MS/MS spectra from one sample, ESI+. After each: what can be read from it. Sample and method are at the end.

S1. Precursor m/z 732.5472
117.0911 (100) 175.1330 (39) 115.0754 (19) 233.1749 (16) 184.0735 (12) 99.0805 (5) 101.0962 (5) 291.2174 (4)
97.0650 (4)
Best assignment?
[M+NH4]+ of C36H74O13, probably PPG (12), CC(O)COC(C)COC(C)COC(C)COC(C)COC(C)COC(C)COC(C)COC(C)COC(C)COC(C)COC(C)CO. Likely class: Organooxygen compounds. Eluted at 584 s.
Ranked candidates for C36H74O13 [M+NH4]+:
PPG (12), CC(O)COC(C)COC(C)COC(C)COC(C)COC(C)COC(C)COC(C)COC(C)COC(C)COC(C)COC(C)CO (0.89)
other (0.11)
Peaks:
99.0805 C6H11O+
101.0962 C6H13O+
115.0754 C6H11O2+
117.0911 C6H13O2+
175.1330 C9H19O3+
184.0735 C9H12O4+•
233.1749 C12H25O4+

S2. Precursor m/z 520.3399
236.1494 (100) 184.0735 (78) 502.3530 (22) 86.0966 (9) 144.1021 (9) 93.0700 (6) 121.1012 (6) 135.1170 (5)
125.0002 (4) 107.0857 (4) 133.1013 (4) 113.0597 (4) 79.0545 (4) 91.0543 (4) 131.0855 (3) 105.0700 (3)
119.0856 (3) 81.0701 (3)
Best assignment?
Likely formula C26H50NO7P ([M+H]+, ion C26H51NO7P+). Eluted at 587 s.

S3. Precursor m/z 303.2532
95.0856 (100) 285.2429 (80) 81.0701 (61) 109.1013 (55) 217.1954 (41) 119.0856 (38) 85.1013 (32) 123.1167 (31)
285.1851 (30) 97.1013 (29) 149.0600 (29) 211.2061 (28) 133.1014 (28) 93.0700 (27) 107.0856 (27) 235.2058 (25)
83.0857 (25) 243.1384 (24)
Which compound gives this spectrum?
A weak lead: MG 14:0, C17H34O4, [M+H]+. Eluted at 589 s.
Peaks:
81.0701 C6H9+
83.0857 C6H11+
85.1013 C6H13+
93.0700 C7H9+
95.0856 C7H11+
97.1013 C7H13+
107.0856 C8H11+
109.1013 C8H13+
119.0856 C9H11+
123.1167 C9H15+
133.1014 C10H13+
211.2061 C14H27O+
217.1954 C16H25+
235.2058 C16H27O+
285.2429 C17H33O3+

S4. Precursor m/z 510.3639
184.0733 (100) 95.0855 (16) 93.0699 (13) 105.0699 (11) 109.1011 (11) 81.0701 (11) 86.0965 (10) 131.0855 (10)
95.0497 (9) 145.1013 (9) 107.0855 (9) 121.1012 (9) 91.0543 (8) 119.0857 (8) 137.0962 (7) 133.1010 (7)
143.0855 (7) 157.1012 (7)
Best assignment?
By mass alone: 157.1012 C12H13+, 145.1013 C11H13+, 143.0855 C11H11+, 137.0962 C9H13O+, 133.1010 C10H13+, 131.0855 C10H11+, 121.1012 C9H13+, 119.0857 C9H11+, 109.1011 C8H13+, 107.0855 C8H11+, 105.0699 C8H9+, 95.0855 C7H11+, 95.0497 C6H7O+, 93.0699 C7H9+, 91.0543 C7H7+, 86.0965 C5H12N+, 81.0701 C6H9+. Eluted at 589 s.

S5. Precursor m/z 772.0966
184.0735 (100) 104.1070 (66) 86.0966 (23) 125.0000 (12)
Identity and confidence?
By mass alone: 104.1070 C5H14NO+, 86.0966 C5H12N+. Eluted at 590 s.

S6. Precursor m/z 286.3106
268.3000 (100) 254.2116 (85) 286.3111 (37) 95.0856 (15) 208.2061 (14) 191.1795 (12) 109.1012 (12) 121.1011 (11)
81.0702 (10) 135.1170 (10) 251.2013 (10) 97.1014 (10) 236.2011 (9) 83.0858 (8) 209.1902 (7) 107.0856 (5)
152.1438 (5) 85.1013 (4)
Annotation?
Likely formula C18H39NO ([M+H]+, ion C18H40NO+). Eluted at 591 s.
Peaks:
81.0702 C6H9+
83.0858 C6H11+
85.1013 C6H13+
95.0856 C7H11+
97.1014 C7H13+
109.1012 C8H13+
268.3000 C18H38N+
286.3111 precursor

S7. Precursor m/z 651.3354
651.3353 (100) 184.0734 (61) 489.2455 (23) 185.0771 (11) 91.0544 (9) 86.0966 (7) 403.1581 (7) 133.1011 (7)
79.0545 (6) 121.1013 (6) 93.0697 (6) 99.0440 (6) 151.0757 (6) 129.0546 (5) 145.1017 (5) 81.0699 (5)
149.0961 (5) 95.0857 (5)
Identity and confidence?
By mass alone: 151.0757 C9H11O2+, 149.0961 C10H13O+, 145.1017 C11H13+, 133.1011 C10H13+, 129.0546 C6H9O3+, 121.1013 C9H13+, 99.0440 C5H7O2+, 95.0857 C7H11+, 93.0697 C7H9+, 91.0544 C7H7+, 86.0966 C5H12N+, 81.0699 C6H9+, 79.0545 C6H7+. Eluted at 592 s.

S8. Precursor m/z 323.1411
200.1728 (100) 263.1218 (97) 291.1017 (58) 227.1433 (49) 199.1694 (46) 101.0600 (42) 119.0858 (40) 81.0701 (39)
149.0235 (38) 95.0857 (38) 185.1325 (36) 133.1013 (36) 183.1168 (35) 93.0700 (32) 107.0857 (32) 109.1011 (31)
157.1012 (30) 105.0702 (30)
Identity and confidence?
Likely formula C18H23ClO3 ([M+H]+, ion C18H24ClO3+). A better scan would help confirm this. Eluted at 592 s.
Peaks:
81.0701 C6H9+
93.0700 C7H9+
95.0857 C7H11+
101.0600 C5H9O2+
105.0702 C8H9+
107.0857 C8H11+
109.1011 C8H13+
119.0858 C9H11+
133.1013 C10H13+
149.0235 C8H5O3+
157.1012 C12H13+
183.1168 C14H15+
185.1325 C14H17+
227.1433 C16H19O+

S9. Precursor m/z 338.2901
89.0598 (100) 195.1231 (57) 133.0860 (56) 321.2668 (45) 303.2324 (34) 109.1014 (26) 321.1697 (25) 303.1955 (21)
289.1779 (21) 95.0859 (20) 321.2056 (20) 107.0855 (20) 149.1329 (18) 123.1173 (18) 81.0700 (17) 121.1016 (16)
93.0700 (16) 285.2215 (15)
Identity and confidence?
Tentatively 2-[2-[2-(2-nonoxyethoxy)ethoxy]ethoxy]ethanol, CCCCCCCCCOCCOCCOCCOCCO or a related isomer (C17H36O5, [M+NH4]+). Likely class: Organooxygen compounds. Eluted at 595 s.
Ranked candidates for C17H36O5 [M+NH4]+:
2-[2-[2-(2-nonoxyethoxy)ethoxy]ethoxy]ethanol, CCCCCCCCCOCCOCCOCCOCCO (0.34)
other (0.66)
Peaks:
81.0700 C6H9+
93.0700 C7H9+
95.0859 C7H11+
107.0855 C8H11+
109.1014 C8H13+
121.1016 C9H13+
123.1173 C9H15+
149.1329 C11H17+
195.1231 C8H19O5+

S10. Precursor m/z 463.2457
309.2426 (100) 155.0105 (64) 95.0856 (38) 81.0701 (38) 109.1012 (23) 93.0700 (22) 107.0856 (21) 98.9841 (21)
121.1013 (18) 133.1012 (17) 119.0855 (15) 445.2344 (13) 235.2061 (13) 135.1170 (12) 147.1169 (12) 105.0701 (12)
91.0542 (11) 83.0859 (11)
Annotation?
Best ion formula, uncertain: C22H40O8P+. Eluted at 596 s.
Peaks:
81.0701 C6H9+
83.0859 C6H11+
91.0542 C7H7+
93.0700 C7H9+
95.0856 C7H11+
98.9841 H4O4P+
105.0701 C8H9+
107.0856 C8H11+
109.1012 C8H13+
119.0855 C9H11+
121.1013 C9H13+
133.1012 C10H13+
135.1170 C10H15+
147.1169 C11H15+
155.0105 C3H8O5P+
235.2061 C16H27O+
309.2426 C19H33O3+
445.2344 C22H38O7P+

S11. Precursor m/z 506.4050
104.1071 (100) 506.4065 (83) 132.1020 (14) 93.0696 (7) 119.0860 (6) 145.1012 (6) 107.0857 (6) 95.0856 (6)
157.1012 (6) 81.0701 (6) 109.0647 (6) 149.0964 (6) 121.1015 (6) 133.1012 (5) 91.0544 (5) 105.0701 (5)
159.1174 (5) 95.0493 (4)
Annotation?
Candidate ion formulas, none certain: C27H56NO7+ (96% of fragment height). If C27H56NO7+: fragments: 159.1174 C12H15+, 157.1012 C12H13+, 149.0964 C10H13O+, 145.1012 C11H13+, 133.1012 C10H13+, 121.1015 C9H13+, 119.0860 C9H11+, 109.0647 C7H9O+, 107.0857 C8H11+, 105.0701 C8H9+, 95.0856 C7H11+, 95.0493 C6H7O+, 93.0696 C7H9+, 91.0544 C7H7+, 81.0701 C6H9+. Eluted at 597 s.

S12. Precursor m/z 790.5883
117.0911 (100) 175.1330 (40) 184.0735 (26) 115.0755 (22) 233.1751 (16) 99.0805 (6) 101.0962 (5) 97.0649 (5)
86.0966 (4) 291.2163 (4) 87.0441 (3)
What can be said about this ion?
[M+NH4]+ of C39H80O14, probably CC(O)COC(C)COC(C)COC(C)COC(C)COC(C)COC(C)COC(C)COC(C)COC(C)COC(C)COC(C)COC(C)CO. Likely class: Organooxygen compounds. Eluted at 599 s.
Ranked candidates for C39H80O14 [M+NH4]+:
CC(O)COC(C)COC(C)COC(C)COC(C)COC(C)COC(C)COC(C)COC(C)COC(C)COC(C)COC(C)COC(C)CO (0.75)
other (0.25)
Peaks:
97.0649 C6H9O+
99.0805 C6H11O+
101.0962 C6H13O+
115.0755 C6H11O2+
117.0911 C6H13O2+
175.1330 C9H19O3+
184.0735 C9H12O4+•
233.1751 C12H25O4+

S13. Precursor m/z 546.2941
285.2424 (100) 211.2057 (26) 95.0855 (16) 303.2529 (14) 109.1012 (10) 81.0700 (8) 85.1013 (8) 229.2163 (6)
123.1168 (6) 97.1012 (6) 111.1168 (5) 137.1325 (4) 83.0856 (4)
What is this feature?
A weak lead: SQMG 14:0, C23H44O11S, [M+NH4]+. Eluted at 599 s.
Peaks:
81.0700 C6H9+
85.1013 C6H13+
95.0855 C7H11+
97.1012 C7H13+
109.1012 C8H13+
111.1168 C8H15+
123.1168 C9H15+
211.2057 C14H27O+
229.2163 C14H29O2+
285.2424 C17H33O3+
303.2529 C17H35O4+

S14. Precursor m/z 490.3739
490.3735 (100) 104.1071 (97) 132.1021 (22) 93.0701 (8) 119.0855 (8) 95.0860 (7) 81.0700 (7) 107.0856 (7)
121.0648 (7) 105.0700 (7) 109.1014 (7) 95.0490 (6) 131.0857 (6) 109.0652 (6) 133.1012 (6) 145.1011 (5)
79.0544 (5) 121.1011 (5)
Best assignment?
Tentatively LDGCC 16:0, CCCCCCCCCCCCCCCC(=O)OCC(O)COC(OCC[N+](C)(C)C)C(=O)[O-] or a related isomer (C26H51NO7, [M+H]+). Eluted at 600 s.
Ranked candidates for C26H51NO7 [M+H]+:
LDGCC 16:0, CCCCCCCCCCCCCCCC(=O)OCC(O)COC(OCC[N+](C)(C)C)C(=O)[O-] (0.67)
other (0.33)
Peaks:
79.0544 C6H7+
81.0700 C6H9+
93.0701 C7H9+
95.0490 C6H7O+
95.0860 C7H11+
104.1071 C5H14NO+
105.0700 C8H9+
107.0856 C8H11+
109.0652 C7H9O+
109.1014 C8H13+
119.0855 C9H11+
121.0648 C8H9O+
121.1011 C9H13+
131.0857 C10H11+
132.1021 C6H14NO2+
133.1012 C10H13+
145.1011 C11H13+
490.3735 precursor

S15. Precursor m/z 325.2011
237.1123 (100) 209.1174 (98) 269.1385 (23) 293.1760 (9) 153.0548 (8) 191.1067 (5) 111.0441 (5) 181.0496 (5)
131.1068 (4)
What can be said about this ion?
Likely formula C18H28O5 ([M+H]+, ion C18H29O5+). Eluted at 601 s.
Peaks:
111.0441 C6H7O2+
131.1068 C7H15O2+
153.0548 C8H9O3+
181.0496 C9H9O4+
191.1067 C12H15O2+
209.1174 C12H17O3+
237.1123 C13H17O4+
269.1385 C14H21O5+

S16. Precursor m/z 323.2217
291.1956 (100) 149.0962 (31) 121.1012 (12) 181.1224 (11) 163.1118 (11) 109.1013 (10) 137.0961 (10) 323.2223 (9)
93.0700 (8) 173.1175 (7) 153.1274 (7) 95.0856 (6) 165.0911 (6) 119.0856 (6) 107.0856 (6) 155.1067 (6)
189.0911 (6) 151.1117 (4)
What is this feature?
A weak lead: FA 18:4;O2 methyl ester, C19H30O4, [M+H]+. Eluted at 603 s.
Peaks:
93.0700 C7H9+
95.0856 C7H11+
107.0856 C8H11+
109.1013 C8H13+
119.0856 C9H11+
121.1012 C9H13+
137.0961 C9H13O+
149.0962 C10H13O+
151.1117 C10H15O+
153.1274 C10H17O+
155.1067 C9H15O2+
163.1118 C11H15O+
165.0911 C10H13O2+
173.1175 C9H17O3+
181.1224 C11H17O2+
291.1956 C18H27O3+
323.2223 precursor

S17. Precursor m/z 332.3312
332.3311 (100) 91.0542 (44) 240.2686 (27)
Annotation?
Benzyl-dimethyl-tetradecylammonium, CCCCCCCCCCCCCC[N+](C)(C)Cc1ccccc1 or a close isomer (C23H42N, [M]+). Likely class: Benzene and substituted derivatives. Eluted at 604 s.
Ranked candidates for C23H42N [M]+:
Benzyl-dimethyl-tetradecylammonium, CCCCCCCCCCCCCC[N+](C)(C)Cc1ccccc1 (0.97)
other (0.03)
Peaks:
91.0542 C7H7+
240.2686 C16H34N+
332.3311 precursor

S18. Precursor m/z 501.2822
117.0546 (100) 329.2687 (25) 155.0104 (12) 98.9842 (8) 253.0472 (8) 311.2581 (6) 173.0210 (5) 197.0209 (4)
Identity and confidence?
A weak lead: LPG 16:0;O, C22H45O10P, [M+H]+. Eluted at 604 s.
Peaks:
98.9842 H4O4P+
117.0546 C5H9O3+
155.0104 C3H8O5P+
173.0210 C3H10O6P+
197.0209 C5H10O6P+
253.0472 C8H14O7P+
311.2581 C19H35O3+
329.2687 C19H37O4+

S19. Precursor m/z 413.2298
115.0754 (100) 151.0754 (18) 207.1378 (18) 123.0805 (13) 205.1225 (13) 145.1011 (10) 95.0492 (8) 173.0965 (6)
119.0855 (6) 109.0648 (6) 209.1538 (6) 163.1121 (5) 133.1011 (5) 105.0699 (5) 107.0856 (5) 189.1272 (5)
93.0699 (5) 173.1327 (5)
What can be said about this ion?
Candidate ion formulas, none certain: C18H38O8P+ (100% of fragment height); C23H34NaO5+ (100% of fragment height). By mass alone: 163.1121 C11H15O+, 151.0754 C9H11O2+, 145.1011 C11H13+, 133.1011 C10H13+, 123.0805 C8H11O+, 119.0855 C9H11+, 115.0754 C6H11O2+, 109.0648 C7H9O+, 105.0699 C8H9+, 95.0492 C6H7O+. Eluted at 605 s.

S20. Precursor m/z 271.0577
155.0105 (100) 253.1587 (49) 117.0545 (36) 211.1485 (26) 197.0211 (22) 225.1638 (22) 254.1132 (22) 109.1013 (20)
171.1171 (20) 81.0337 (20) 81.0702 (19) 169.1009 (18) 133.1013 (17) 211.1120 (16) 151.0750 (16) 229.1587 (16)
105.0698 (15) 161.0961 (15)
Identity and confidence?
By mass alone: 117.0545 C5H9O3+, 105.0698 C8H9+, 81.0702 C6H9+, 81.0337 C5H5O+. Eluted at 606 s.

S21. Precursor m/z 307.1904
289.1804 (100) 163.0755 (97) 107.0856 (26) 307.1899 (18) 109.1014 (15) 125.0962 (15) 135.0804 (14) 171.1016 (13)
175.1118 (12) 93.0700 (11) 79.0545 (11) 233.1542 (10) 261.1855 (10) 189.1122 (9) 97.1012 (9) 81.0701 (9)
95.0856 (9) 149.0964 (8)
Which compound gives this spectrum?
A weak lead: FA 18:5;O2, C18H26O4, [M+H]+. Eluted at 608 s.
Peaks:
79.0545 C6H7+
81.0701 C6H9+
93.0700 C7H9+
95.0856 C7H11+
97.1012 C7H13+
107.0856 C8H11+
109.1014 C8H13+
125.0962 C8H13O+
135.0804 C9H11O+
149.0964 C10H13O+
163.0755 C10H11O2+
171.1016 C9H15O3+
175.1118 C12H15O+
189.1122 C9H17O4+
233.1542 C15H21O2+
261.1855 C17H25O2+
289.1804 C18H25O3+
307.1899 precursor

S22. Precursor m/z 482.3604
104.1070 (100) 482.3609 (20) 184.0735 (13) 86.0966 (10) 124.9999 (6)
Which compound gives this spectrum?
Likely the lipid LPC O-16:0 (C24H52NO6P, [M+H]+). Eluted at 609 s.
Peaks:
86.0966 C5H12N+
104.1070 C5H14NO+
124.9999 C2H6O4P+
184.0735 C5H15NO4P+
482.3609 precursor

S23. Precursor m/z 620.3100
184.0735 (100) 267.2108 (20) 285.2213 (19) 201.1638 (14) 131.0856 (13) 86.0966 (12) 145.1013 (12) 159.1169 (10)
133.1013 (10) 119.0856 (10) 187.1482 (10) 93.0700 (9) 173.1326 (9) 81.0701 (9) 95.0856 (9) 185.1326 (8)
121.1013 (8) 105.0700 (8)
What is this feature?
By mass alone: 173.1326 C13H17+, 159.1169 C12H15+, 145.1013 C11H13+, 133.1013 C10H13+, 131.0856 C10H11+, 121.1013 C9H13+, 119.0856 C9H11+, 105.0700 C8H9+, 95.0856 C7H11+, 93.0700 C7H9+, 86.0966 C5H12N+, 81.0701 C6H9+. Eluted at 610 s.

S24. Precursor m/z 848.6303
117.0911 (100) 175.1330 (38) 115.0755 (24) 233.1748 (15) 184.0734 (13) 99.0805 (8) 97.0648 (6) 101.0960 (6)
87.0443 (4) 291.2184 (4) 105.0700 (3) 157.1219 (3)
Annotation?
[M+NH4]+ of C42H86O15, probably CC(O)COC(C)COC(C)COC(C)COC(C)COC(C)COC(C)COC(C)COC(C)COC(C)COC(C)COC(C)COC(C)COC(C)CO. Likely class: Organooxygen compounds. Eluted at 612 s.
Ranked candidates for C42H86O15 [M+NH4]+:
CC(O)COC(C)COC(C)COC(C)COC(C)COC(C)COC(C)COC(C)COC(C)COC(C)COC(C)COC(C)COC(C)COC(C)CO (0.78)
other (0.22)
Peaks:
87.0443 C4H7O2+
97.0648 C6H9O+
99.0805 C6H11O+
101.0960 C6H13O+
115.0755 C6H11O2+
117.0911 C6H13O2+
175.1330 C9H19O3+
184.0734 C9H12O4+•
233.1748 C12H25O4+

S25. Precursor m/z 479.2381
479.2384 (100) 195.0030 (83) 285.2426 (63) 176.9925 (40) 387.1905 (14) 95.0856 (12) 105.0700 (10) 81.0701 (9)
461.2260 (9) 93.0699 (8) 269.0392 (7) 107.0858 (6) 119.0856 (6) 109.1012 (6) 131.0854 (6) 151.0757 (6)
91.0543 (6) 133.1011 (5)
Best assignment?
Likely formula C20H41O9P ([M+Na]+, ion C20H41NaO9P+). Likely class: Glycerophospholipids. Eluted at 613 s.
Peaks:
81.0701 C6H9+
91.0543 C7H7+
93.0699 C7H9+
95.0856 C7H11+
105.0700 C8H9+
107.0858 C8H11+
109.1012 C8H13+
119.0856 C9H11+
131.0854 C10H11+
133.1011 C10H13+
151.0757 C9H11O2+
176.9925 C3H7NaO5P+
195.0030 C3H9NaO6P+
269.0392 C6H15NaO8P+
285.2426 C17H33O3+
387.1905 C17H33NaO6P+
479.2384 precursor

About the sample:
Source given for the study: Ocean Environmental Samples
Instrument: Q Exactive
Sample metadata: method: Q Exactive
Dataset: 220420 EcoHABMBARI0421 EnvMetabOrbi
Tags: Ocean
